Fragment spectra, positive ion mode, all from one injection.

{"id": 1, "precursor": 387.3098, "data": [[81.0731, 122], [85.1010, 253, "C6H13+"], [87.0423, 122], [95.0851, 139, "C7H11+"], [97.0998, 98], [103.0378, 267, "C4H7O3+"], [123.1150, 368], [133.0844, 101], [249.2503, 88], [267.2673, 1000, "C18H35O+"], [285.2810, 166], [311.2975, 517], [326.1392, 98], [340.3521, 91]]}
Annotation: Tentative composition C22H43O5+. This scan alone may not settle the call. Eluted at 479 s.
Chance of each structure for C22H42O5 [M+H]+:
  [2-(2-hydroxyethoxy)oxiran-2-yl] octadecanoate, CCCCCCCCCCCCCCCCCC(=O)OC1(OCCO)CO1, p=0.09
  1-(4-acetyloxynonoxy)nonan-4-yl acetate, CCCCCC(CCCOCCCC(CCCCC)OC(C)=O)OC(C)=O, p=0.03
  not listed, p=0.88

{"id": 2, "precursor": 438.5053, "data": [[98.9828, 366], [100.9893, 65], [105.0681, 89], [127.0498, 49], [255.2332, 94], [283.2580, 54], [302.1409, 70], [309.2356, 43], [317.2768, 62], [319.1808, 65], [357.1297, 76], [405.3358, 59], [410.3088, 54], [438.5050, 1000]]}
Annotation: Likely inorganic or metal-containing ion. This scan alone may not settle the call. Eluted at 502 s.

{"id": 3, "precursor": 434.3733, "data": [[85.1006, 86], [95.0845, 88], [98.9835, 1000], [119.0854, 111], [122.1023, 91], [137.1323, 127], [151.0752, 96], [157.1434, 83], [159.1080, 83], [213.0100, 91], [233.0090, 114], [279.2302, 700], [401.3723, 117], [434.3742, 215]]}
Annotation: Fragments with one fitting formula: 137.1323 C10H17+, 119.0854 C9H11+, 95.0845 C7H11+, 85.1006 C6H13+. Eluted at 464 s.

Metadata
Sample origin: Homo sapiens
MS platform: maXis impact HD
Run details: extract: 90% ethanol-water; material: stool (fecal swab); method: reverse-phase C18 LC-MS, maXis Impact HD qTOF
Dataset: American Gut Phase 1 - Metabolomics
Tags: human, stool, fecal, metabolome
